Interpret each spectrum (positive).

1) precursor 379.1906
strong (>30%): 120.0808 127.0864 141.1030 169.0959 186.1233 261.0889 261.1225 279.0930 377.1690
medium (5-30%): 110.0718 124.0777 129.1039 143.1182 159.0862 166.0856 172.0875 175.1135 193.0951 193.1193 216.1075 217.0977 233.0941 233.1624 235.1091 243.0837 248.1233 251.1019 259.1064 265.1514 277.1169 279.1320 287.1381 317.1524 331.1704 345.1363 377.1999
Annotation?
By mass alone: 143.1182 C7H15N2O+, 141.1030 C7H13N2O+, 120.0808 C8H10N+. Possible markers: 120.0808 (phenylalanine immonium). Retention 184 s.

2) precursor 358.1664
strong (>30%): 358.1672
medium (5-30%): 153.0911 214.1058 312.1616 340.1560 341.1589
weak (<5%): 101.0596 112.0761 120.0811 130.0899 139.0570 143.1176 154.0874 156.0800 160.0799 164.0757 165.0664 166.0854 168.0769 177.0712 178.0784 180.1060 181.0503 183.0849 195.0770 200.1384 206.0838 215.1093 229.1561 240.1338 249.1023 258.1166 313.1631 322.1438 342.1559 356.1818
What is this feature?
Losses from the precursor: H2O to 340.1560, CH2O2 to 312.1616. By mass alone: 156.0800 C11H10N+, 120.0811 C8H10N+, 112.0761 C6H10NO+. Retention 186 s.

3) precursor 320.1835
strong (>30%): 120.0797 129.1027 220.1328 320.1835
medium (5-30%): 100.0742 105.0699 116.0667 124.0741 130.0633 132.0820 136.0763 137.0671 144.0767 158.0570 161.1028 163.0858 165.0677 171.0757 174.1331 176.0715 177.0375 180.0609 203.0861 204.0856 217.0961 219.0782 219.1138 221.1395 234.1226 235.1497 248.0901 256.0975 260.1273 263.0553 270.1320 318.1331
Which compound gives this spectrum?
Ion formula probably C18H26NO4+. This scan alone may not settle the call. Retention 187 s.

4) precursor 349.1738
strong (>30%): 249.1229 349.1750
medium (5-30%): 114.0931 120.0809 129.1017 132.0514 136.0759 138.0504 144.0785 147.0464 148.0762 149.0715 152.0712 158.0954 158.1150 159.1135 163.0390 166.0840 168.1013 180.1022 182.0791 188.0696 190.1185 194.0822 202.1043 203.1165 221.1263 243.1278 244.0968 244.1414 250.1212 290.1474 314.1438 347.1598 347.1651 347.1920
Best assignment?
Ion formula probably C18H25N2O5+. Class: Carboxylic acids and derivatives. Retention 187 s.
Annotated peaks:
- 120.0809: C8H10N+
- 129.1017: C6H13N2O+
- 136.0759: C8H10NO+
- 148.0762: C9H10NO+
- 149.0715: C8H9N2O+
- 152.0712: C8H10NO2+
- 158.0954: C11H12N+
- 159.1135: C7H15N2O2+
- 163.0390: C9H7O3+
- 168.1013: C9H14NO2+
- 180.1022: C10H14NO2+
- 188.0696: C11H10NO2+
- 194.0822: C10H12NO3+
- 203.1165: C12H15N2O+
- 244.0968: C14H14NO3+
- 249.1229: C13H17N2O3+
- 250.1212: C17H16NO+ loss of CH9NO4
- 349.1750: C18H25N2O5+ (precursor)
Possible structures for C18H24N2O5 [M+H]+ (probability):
- CC(C)(C)OC(=O)N1CCN(CC(=O)O)C(=O)C1Cc1ccccc1 (0.48)
- something else (0.52)

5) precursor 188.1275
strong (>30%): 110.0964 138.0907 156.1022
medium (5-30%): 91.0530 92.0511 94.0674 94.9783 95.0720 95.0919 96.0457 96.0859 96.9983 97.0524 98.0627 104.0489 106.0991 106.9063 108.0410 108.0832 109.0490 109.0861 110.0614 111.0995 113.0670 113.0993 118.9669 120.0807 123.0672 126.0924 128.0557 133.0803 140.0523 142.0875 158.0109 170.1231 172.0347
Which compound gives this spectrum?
C9H18NO3+; most likely C9H17NO3 as [M+H]+. No structure assigned. This scan alone may not settle the call. Retention 190 s.
Annotated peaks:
- 91.0530: C7H7+ loss of C2H11NO3
- 104.0489: C7H6N+ loss of C2H12O3
- 110.0964: C7H12N+ loss of C2H6O3
- 120.0807: C8H10N+ loss of CH8O3
- 123.0672: C7H9NO+•
- 138.0907: C8H12NO+ loss of CH6O2
- 156.1022: C8H14NO2+ loss of CH4O

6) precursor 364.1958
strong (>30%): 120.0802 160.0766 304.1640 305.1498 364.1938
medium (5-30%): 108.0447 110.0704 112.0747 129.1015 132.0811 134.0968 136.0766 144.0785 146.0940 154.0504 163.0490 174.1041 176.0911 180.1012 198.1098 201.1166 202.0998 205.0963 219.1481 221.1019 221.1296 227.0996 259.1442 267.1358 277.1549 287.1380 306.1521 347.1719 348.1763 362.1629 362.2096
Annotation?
Likely metal adduct ion. Retention 193 s.

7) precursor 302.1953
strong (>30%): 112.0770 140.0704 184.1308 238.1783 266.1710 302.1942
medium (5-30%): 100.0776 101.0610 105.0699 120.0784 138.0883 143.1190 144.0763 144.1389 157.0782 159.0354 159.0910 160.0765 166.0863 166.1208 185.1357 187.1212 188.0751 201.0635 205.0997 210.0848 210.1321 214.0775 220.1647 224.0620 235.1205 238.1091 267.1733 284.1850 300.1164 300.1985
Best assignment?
Ion formula probably C15H28NO5+. Retention 195 s.

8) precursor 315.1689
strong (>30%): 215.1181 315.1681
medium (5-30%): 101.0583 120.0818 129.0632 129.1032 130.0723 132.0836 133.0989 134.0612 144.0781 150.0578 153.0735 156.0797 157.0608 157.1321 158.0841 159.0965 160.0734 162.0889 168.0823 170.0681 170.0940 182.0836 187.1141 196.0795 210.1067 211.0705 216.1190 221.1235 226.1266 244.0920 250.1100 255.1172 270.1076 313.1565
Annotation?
Ion formula probably C18H23N2O3+. Retention 196 s.
Annotated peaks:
- 156.0797: C11H10N+
- 157.0608: C6H9N2O3+
- 170.0681: C7H10N2O3+•
- 182.0836: C12H10N2+•
- 215.1181: C13H15N2O+
- 315.1681: C18H23N2O3+ (precursor)
Possible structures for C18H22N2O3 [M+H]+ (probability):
- CN1CCC(c2cn(C(=O)OC(C)(C)C)c3ccccc23)C1=O (0.06)
- Cc1cccc2ccnc(NCC3COC4(CCOCC4)O3)c12 (0.04)
- something else (0.90)

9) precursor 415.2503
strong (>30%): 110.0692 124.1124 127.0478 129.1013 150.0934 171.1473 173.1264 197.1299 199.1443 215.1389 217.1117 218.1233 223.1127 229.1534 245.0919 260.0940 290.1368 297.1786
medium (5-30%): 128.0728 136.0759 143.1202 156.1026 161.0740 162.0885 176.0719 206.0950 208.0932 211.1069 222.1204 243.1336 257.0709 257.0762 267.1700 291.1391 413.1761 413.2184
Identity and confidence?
By mass alone: 156.1026 C8H14NO2+, 136.0759 C8H10NO+, 124.1124 C8H14N+. Possible markers: 136.0759 (tyrosine immonium). Retention 197 s.

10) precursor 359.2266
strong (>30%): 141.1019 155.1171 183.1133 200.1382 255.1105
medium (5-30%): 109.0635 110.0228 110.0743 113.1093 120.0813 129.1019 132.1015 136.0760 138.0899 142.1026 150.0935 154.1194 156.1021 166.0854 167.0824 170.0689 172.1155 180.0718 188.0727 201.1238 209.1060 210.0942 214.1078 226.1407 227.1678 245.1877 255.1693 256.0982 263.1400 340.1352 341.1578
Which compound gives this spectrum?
Tentatively Asn-Ile-Leu, CCC(C)C(NC(=O)C(N)CC(N)=O)C(=O)NC(CC(C)C)C(=O)O or a related isomer (C16H30N4O5, [M+H]+). Retention 200 s.
Annotated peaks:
- 110.0228: C5H4NO2+
- 120.0813: C8H10N+
- 129.1019: C6H13N2O+
- 132.1015: C6H14NO2+
- 136.0760: C8H10NO+
- 138.0899: C6H10N4+•
- 141.1019: C7H13N2O+
- 155.1171: C8H15N2O+
- 156.1021: C8H14NO2+
- 166.0854: C9H12NO2+
- 167.0824: C8H11N2O2+
- 183.1133: C9H15N2O2+
- 200.1382: C9H18N3O2+
- 201.1238: C9H17N2O3+
- 214.1078: C10H16NO4+
- 226.1407: C7H20N3O5+
- 245.1877: C15H23N3+•
- 255.1105: C12H17NO5+•
- 255.1693: C13H23N2O3+
- 263.1400: C14H19N2O3+ loss of C2H12N2O2

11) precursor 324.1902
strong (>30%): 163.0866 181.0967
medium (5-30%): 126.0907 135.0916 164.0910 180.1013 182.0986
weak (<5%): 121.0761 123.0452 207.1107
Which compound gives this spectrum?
C16H26N3O4+; most likely C16H25N3O4 as [M+H]+. No structure assigned. This scan alone may not settle the call. Retention 202 s.
Annotated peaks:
- 121.0761: C7H9N2+
- 126.0907: C7H12NO+
- 135.0916: C8H11N2+
- 163.0866: C9H11N2O+
- 180.1013: C10H14NO2+
- 181.0967: C9H13N2O2+

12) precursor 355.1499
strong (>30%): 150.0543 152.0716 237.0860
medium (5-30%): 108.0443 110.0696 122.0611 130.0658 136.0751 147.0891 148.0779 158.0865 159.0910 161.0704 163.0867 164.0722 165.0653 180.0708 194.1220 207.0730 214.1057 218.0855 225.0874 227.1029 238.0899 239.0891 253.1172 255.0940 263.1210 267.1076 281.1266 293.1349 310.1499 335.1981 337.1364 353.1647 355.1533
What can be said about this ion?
Losses from the precursor: C8H13NO5 to 152.0716. By mass alone: 159.0910 C10H11N2+, 130.0658 C9H8N+. Possible markers: 130.0658 (indole methylene). Retention 202 s.

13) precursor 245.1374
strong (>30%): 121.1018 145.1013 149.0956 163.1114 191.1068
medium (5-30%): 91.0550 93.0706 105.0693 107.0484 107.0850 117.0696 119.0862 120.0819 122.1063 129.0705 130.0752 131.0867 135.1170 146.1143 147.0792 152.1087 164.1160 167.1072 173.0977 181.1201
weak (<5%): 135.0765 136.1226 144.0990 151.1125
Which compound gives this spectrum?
C12H21O5+; most likely C12H20O5 as [M+H]+. No structure assigned. Retention 203 s.
Annotated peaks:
- 91.0550: C7H7+
- 93.0706: C7H9+
- 105.0693: C8H9+
- 107.0484: C7H7O+
- 107.0850: C8H11+
- 117.0696: C9H9+
- 119.0862: C9H11+
- 121.1018: C9H13+
- 129.0705: C10H9+
- 135.1170: C10H15+
- 145.1013: C11H13+
- 147.0792: C10H11O+ loss of C2H10O4
- 149.0956: C10H13O+ loss of C2H8O4
- 151.1125: C10H15O+ loss of C2H6O4
- 163.1114: C11H15O+ loss of CH6O4
- 167.1072: C10H15O2+ loss of C2H6O3
- 191.1068: C12H15O2+ loss of 3 H2O

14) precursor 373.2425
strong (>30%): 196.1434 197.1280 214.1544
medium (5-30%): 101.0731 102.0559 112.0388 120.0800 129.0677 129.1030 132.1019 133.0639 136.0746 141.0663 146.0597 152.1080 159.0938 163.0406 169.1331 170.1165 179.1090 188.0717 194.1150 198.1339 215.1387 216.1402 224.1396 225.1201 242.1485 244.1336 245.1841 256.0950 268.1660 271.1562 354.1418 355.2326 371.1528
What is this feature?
Tentatively Gln-Ile-Leu, CCC(C)C(NC(=O)C(N)CCC(N)=O)C(=O)NC(CC(C)C)C(=O)O or a related isomer (C17H32N4O5, [M+H]+). Retention 205 s.
Annotated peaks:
- 112.0388: C5H6NO2+
- 120.0800: C8H10N+
- 129.1030: C6H13N2O+
- 132.1019: C6H14NO2+
- 133.0639: C9H9O+
- 136.0746: C8H10NO+
- 141.0663: C6H9N2O2+
- 146.0597: C9H8NO+
- 169.1331: C9H17N2O+
- 170.1165: C9H16NO2+
- 196.1434: C10H18N3O+
- 197.1280: C10H17N2O2+
- 214.1544: C10H20N3O2+
- 215.1387: C10H19N2O3+
- 224.1396: C11H18N3O2+
- 225.1201: C6H17N4O5+
- 242.1485: C11H20N3O3+
- 244.1336: C15H18NO2+
- 245.1841: C12H25N2O3+
- 268.1660: C13H22N3O3+
- 271.1562: C15H19N4O+
- 355.2326: C17H31N4O4+ loss of H2O

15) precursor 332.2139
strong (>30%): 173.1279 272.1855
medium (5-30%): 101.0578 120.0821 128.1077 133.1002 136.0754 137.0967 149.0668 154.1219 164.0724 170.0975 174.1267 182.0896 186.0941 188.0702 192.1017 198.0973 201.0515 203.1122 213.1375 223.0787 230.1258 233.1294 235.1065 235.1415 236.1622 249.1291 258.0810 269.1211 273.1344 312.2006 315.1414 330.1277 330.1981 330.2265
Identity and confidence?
By mass alone: 128.1077 C7H14NO+. Retention 205 s.

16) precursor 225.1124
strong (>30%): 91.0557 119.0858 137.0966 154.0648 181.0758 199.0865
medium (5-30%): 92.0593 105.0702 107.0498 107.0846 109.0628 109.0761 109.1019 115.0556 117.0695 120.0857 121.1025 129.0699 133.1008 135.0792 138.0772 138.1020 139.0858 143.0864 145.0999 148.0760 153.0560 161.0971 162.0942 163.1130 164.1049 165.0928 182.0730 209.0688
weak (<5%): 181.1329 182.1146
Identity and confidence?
Ion formula probably C12H17O4+. Another ion of the same compound would help confirm this. Retention 208 s.
Annotated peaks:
- 105.0702: C8H9+
- 107.0498: C7H7O+
- 107.0846: C8H11+
- 109.1019: C8H13+
- 117.0695: C9H9+
- 119.0858: C9H11+
- 129.0699: C10H9+ loss of C2H8O4
- 133.1008: C10H13+ loss of C2H4O4
- 135.0792: C9H11O+ loss of C3H6O3
- 137.0966: C9H13O+ loss of C3H4O3
- 143.0864: C11H11+ loss of CH6O4
- 145.0999: C11H13+ loss of CH4O4

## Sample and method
Organism or sample type: Homo sapiens
Instrument: maXis
Study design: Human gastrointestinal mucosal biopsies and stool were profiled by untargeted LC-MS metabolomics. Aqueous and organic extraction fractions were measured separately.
Method: aqueous extract, maXis
Material: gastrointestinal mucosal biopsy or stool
Dataset: Human dataset
